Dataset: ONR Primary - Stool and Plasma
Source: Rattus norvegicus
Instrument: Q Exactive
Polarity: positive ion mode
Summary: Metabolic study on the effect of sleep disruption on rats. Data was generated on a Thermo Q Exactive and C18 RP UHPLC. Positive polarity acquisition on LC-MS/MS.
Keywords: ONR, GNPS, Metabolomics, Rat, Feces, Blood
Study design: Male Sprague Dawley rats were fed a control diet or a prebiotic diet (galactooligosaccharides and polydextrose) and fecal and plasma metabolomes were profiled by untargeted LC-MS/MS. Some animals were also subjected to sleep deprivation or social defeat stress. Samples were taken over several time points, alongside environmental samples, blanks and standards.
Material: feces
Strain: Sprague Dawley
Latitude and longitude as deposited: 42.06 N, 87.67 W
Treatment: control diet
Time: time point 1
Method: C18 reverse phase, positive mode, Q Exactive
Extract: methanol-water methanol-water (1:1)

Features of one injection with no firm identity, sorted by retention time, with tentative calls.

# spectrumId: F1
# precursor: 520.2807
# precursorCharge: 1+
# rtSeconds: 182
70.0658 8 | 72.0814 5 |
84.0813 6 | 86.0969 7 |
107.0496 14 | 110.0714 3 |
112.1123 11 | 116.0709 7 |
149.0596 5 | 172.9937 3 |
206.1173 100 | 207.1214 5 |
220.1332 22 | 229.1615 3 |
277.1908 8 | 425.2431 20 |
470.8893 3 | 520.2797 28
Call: Ion C22H42N5O7S+, likely [M+H]+ of C22H41N5O7S; structure open. Likely class: Polypeptides. A better scan would help confirm this.
Peaks:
- 70.0658 = C4H8N+
- 72.0814 = C4H10N+
- 84.0813 = C5H10N+
- 86.0969 = C5H12N+
- 107.0496 = C7H7O+
- 112.1123 = C7H14N+
- 116.0709 = C5H10NO2+
- 149.0596 = C9H9O2+
- 206.1173 = C12H16NO2+
- 220.1332 = C13H18NO2+
- 277.1908 = C16H25N2O2+
- 425.2431 = C17H37N4O6S+ loss of C5H5NO
- 520.2797 = C22H42N5O7S+ precursor

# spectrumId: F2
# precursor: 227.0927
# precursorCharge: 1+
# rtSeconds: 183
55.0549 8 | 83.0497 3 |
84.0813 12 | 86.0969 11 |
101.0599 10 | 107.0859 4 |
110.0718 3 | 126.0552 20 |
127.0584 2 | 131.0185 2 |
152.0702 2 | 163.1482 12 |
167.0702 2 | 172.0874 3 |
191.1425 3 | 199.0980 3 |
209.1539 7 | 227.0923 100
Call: Losses from the precursor: CO to 199.0980. By mass alone: 107.0859 C8H11+, 101.0599 C5H9O2+, 84.0813 C5H10N+, 83.0497 C5H7O+, 55.0549 C4H7+.

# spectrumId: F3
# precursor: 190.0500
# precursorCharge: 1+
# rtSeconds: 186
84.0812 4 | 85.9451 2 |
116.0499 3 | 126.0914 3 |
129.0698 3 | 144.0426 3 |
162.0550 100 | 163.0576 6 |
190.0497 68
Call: Tentatively Kynurenic acid, O=C(O)c1cc(=O)c2ccccc2[nH]1 or a related isomer (C10H7NO3, [M+H]+). Likely class: Quinolines and derivatives.
Peaks:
- 162.0550 = C9H8NO2+ loss of CO
- 190.0497 = C10H8NO3+ precursor
Possible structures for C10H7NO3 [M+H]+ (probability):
- Kynurenic acid, O=C(O)c1cc(=O)c2ccccc2[nH]1, p=0.39
- 8-hydroxy-2-quinolinecarboxylic acid, O=C(O)c1ccc2cccc(O)c2n1, p=0.05
- none of these, p=0.56

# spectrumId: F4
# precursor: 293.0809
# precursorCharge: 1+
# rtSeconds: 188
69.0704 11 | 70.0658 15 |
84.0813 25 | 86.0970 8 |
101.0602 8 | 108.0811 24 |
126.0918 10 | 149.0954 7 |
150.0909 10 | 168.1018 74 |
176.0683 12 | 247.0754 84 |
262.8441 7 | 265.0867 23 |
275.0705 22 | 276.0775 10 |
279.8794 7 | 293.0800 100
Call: Losses from the precursor: H2O to 275.0705, CO to 265.0867, CH2O2 to 247.0754. By mass alone: 126.0918 C7H12NO+, 108.0811 C7H10N+, 101.0602 C5H9O2+, 86.0970 C5H12N+, 84.0813 C5H10N+, 70.0658 C4H8N+, 69.0704 C5H9+. Formula candidates: C12H19Cl2N2O2+ 0.38; C10H17N2O6S+ 0.15.

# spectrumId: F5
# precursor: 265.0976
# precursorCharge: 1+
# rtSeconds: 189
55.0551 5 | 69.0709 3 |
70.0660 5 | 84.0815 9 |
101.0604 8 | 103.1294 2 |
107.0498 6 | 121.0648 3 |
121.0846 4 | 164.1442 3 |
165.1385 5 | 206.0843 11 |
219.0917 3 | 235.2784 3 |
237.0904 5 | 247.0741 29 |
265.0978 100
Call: By mass alone: 107.0498 C7H7O+, 101.0604 C5H9O2+, 84.0815 C5H10N+, 70.0660 C4H8N+, 55.0551 C4H7+.

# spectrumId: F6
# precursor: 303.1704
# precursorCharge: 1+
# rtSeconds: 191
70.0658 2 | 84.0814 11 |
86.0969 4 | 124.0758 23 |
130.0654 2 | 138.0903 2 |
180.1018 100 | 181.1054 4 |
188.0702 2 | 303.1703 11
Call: Ion formula probably C17H23N2O3+.
Peaks:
- 84.0814 = C5H10N+
- 124.0758 = C7H10NO+
- 180.1018 = C10H14NO2+
- 303.1703 = C17H23N2O3+ precursor

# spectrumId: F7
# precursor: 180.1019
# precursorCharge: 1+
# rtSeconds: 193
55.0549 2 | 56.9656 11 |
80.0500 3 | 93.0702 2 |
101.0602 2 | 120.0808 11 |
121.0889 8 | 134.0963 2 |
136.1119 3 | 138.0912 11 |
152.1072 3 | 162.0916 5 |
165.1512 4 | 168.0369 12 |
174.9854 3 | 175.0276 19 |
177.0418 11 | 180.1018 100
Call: The ion is C10H14NO2+.

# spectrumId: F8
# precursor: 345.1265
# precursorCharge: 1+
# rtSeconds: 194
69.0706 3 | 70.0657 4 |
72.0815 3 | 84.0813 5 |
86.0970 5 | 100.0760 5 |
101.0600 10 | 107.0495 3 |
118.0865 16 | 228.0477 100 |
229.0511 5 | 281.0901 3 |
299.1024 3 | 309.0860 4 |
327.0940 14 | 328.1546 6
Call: Formula candidates: C18H21N2O3S+ 0.80; C12H22N2NaO8+ 0.09. The first would be C18H20N2O3S as [M+H]+. Assuming C18H21N2O3S+: assigned ions: 228.0477 C13H10NOS+, 118.0865 C5H12NO2+, 101.0600 C5H9O2+, 100.0760 C5H10NO+, 86.0970 C5H12N+, 84.0813 C5H10N+, 70.0657 C4H8N+.

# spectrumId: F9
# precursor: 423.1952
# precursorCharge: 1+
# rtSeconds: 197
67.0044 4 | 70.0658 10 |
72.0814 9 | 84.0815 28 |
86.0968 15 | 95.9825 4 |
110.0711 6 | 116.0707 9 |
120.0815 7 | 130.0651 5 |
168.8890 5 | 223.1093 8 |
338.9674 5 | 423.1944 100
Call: By mass alone: 130.0651 C9H8N+, 120.0815 C8H10N+, 116.0707 C5H10NO2+, 110.0711 C5H8N3+, 86.0968 C5H12N+, 84.0815 C5H10N+, 72.0814 C4H10N+, 70.0658 C4H8N+.

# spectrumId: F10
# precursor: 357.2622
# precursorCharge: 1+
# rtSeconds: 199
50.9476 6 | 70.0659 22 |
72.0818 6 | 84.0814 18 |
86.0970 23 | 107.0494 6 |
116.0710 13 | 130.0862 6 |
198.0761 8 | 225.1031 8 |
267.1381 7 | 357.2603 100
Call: By mass alone: 116.0710 C5H10NO2+, 107.0494 C7H7O+, 86.0970 C5H12N+, 84.0814 C5H10N+, 70.0659 C4H8N+.

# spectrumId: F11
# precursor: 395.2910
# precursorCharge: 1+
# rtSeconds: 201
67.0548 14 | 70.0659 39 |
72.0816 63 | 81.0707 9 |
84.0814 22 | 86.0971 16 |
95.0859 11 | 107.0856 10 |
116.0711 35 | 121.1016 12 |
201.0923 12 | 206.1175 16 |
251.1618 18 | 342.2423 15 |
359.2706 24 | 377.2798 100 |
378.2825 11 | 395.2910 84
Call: Ion C22H39N2O4+, likely [M+H]+ of C22H38N2O4; structure open.
Peaks:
- 67.0548 = C5H7+
- 70.0659 = C4H8N+
- 72.0816 = C4H10N+
- 81.0707 = C6H9+
- 84.0814 = C5H10N+
- 86.0971 = C5H12N+
- 95.0859 = C7H11+
- 107.0856 = C8H11+
- 116.0711 = C5H10NO2+
- 121.1016 = C9H13+
- 201.0923 = C13H13O2+
- 206.1175 = C12H16NO2+
- 342.2423 = C22H32NO2+ loss of 2 H2O + NH3
- 359.2706 = C22H35N2O2+ loss of 2 H2O
- 377.2798 = C22H37N2O3+ loss of H2O
- 395.2910 = C22H39N2O4+ precursor

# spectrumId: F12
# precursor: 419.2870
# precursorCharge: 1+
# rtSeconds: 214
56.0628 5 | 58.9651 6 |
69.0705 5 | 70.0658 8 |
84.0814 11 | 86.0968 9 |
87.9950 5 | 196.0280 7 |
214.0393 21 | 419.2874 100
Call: Ion C22H40N2NaO4+, likely [M+Na]+ of C22H40N2O4; structure open. This ion alone may not settle the call.
Peaks:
- 69.0705 = C5H9+
- 70.0658 = C4H8N+
- 84.0814 = C5H10N+
- 86.0968 = C5H12N+
- 419.2874 = C22H40N2NaO4+ precursor

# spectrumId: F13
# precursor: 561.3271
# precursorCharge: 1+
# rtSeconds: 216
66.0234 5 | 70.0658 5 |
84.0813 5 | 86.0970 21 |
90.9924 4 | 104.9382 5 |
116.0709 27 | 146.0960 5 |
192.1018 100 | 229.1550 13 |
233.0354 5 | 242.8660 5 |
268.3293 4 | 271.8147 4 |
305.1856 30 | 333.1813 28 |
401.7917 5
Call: Ion formula probably C29H45N4O7+.
Peaks:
- 70.0658 = C4H8N+
- 84.0813 = C5H10N+
- 86.0970 = C5H12N+
- 116.0709 = C5H10NO2+
- 146.0960 = C10H12N+
- 192.1018 = C11H14NO2+
- 229.1550 = C11H21N2O3+
- 305.1856 = C17H25N2O3+
- 333.1813 = C18H25N2O4+

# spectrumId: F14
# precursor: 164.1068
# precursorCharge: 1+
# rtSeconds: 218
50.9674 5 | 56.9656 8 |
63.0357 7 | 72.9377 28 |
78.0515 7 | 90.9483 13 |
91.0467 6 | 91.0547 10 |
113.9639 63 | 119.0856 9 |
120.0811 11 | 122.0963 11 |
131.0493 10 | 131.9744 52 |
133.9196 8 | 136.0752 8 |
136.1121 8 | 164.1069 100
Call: The ion is C10H14NO+. A better scan would help confirm this.

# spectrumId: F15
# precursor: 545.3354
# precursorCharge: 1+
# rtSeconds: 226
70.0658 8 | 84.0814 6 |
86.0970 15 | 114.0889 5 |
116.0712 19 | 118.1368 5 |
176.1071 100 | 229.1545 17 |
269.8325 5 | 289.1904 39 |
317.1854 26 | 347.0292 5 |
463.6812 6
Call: Ion C29H45N4O6+, likely [M+H]+ of C29H44N4O6; structure open.
Peaks:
- 70.0658 = C4H8N+
- 84.0814 = C5H10N+
- 86.0970 = C5H12N+
- 116.0712 = C5H10NO2+
- 176.1071 = C11H14NO+
- 229.1545 = C11H21N2O3+
- 289.1904 = C17H25N2O2+
- 317.1854 = C18H25N2O3+

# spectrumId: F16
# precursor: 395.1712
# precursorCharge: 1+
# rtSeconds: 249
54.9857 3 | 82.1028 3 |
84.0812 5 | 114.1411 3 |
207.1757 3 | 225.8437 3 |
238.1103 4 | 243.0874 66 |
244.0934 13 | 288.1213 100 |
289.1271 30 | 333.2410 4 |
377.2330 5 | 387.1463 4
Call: Ion formula probably C21H23N4O4+.
Peaks:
- 84.0812 = C5H10N+
- 243.0874 = C12H11N4O2+
- 288.1213 = C14H16N4O3+•

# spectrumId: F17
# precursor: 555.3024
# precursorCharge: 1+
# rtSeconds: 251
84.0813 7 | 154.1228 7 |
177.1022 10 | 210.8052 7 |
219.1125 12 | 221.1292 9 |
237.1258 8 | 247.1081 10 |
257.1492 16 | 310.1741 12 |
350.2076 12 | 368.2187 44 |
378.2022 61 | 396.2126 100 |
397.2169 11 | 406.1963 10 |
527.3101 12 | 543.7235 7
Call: Losses from the precursor: CO to 527.3101. By mass alone: 84.0813 C5H10N+.

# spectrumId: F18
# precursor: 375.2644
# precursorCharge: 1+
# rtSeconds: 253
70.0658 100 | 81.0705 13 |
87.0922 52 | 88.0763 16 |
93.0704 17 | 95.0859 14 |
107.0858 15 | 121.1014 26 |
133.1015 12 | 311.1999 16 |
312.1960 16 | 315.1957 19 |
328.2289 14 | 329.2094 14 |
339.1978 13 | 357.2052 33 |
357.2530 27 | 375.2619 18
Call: By mass alone: 133.1015 C10H13+, 121.1014 C9H13+, 107.0858 C8H11+, 95.0859 C7H11+, 93.0704 C7H9+, 88.0763 C4H10NO+, 87.0922 C4H11N2+, 81.0705 C6H9+, 70.0658 C4H8N+.

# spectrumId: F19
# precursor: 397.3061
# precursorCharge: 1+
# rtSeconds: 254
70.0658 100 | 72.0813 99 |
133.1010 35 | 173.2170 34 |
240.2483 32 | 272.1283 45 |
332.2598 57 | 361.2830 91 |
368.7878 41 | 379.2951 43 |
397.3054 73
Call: Ion formula probably C22H41N2O4+.
Peaks:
- 70.0658 = C4H8N+
- 72.0813 = C4H10N+
- 133.1010 = C10H13+
- 332.2598 = C21H34NO2+ loss of CH7NO2
- 379.2951 = C22H39N2O3+ loss of H2O
- 397.3054 = C22H41N2O4+ precursor

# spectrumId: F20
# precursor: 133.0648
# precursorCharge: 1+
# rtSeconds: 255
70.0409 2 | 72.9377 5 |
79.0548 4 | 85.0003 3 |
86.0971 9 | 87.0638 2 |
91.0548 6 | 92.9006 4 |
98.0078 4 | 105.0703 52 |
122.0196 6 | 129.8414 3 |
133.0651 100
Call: Losses from the precursor: CO to 105.0703, C2H2O to 91.0548. By mass alone: 105.0703 C8H9+, 91.0548 C7H7+, 86.0971 C5H12N+, 79.0548 C6H7+.

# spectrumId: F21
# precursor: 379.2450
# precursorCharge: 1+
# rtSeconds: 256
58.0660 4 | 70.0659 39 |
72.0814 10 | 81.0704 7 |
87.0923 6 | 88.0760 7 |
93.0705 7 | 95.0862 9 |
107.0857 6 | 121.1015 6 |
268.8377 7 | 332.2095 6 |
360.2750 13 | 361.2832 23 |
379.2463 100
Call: By mass alone: 121.1015 C9H13+, 107.0857 C8H11+, 95.0862 C7H11+, 93.0705 C7H9+, 88.0760 C4H10NO+, 87.0923 C4H11N2+, 81.0704 C6H9+, 72.0814 C4H10N+, 70.0659 C4H8N+, 58.0660 C3H8N+.

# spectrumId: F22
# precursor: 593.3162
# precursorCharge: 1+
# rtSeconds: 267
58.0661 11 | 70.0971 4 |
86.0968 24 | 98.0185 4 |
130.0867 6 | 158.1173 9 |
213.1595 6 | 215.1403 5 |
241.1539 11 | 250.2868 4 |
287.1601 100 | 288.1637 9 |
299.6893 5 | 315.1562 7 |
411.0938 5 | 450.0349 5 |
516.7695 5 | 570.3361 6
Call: By mass alone: 130.0867 C6H12NO2+, 86.0968 C5H12N+.

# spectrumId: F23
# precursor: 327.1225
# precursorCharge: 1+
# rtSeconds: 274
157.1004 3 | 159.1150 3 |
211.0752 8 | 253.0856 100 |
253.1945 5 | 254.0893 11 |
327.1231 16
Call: Ion C19H19O5+, likely [M+H]+ of C19H18O5; structure open.
Peaks:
- 211.0752 = C14H11O2+
- 253.0856 = C16H13O3+ loss of C3H6O2
- 327.1231 = C19H19O5+ precursor

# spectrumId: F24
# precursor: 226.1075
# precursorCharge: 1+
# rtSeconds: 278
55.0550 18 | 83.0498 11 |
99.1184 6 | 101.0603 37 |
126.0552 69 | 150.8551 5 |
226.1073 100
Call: Ion formula probably C11H16NO4+.
Peaks:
- 55.0550 = C4H7+
- 83.0498 = C5H7O+
- 101.0603 = C5H9O2+
- 126.0552 = C6H8NO2+
- 226.1073 = C11H16NO4+ precursor
Possible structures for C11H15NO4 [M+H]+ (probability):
- 5-(3-hydroxy-2-methyl-4-oxo-1-pyridinyl)pentanoic acid, Cc1c(O)c(=O)ccn1CCCCC(=O)O, p=0.19
- none of these, p=0.81

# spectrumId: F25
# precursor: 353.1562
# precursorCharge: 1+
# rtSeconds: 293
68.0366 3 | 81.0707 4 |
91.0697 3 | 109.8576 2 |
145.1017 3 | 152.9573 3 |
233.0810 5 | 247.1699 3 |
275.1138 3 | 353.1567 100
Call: [M+Na]+ of C16H26O7; best candidate, uncertain: Tetraethylene glycol dimethacrylate, C=C(C)C(=O)OCCOCCOCCOCCOC(=O)C(=C)C. This ion alone may not settle the call.
Peaks:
- 81.0707 = C6H9+
- 145.1017 = C11H13+
- 233.0810 = C13H13O4+
- 275.1138 = C12H19O7+ loss of C4H7Na
- 353.1567 = C16H26NaO7+ precursor
